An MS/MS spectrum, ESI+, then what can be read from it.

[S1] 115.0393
81.995 ... 13
87.045 ... 100 [C4H7O2+ (CO lost)]
115.041 ... 34
Composition C5H7O3+; not identified further. A better scan would help confirm this. (p = 0.98). RT = 49 s

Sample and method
Organism: Mus musculus
Acquired on: maXis 4G
Preparation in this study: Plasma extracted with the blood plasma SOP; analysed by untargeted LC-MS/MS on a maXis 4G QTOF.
Group: germ-free mouse
Data set: Nobel twin study blood plasma
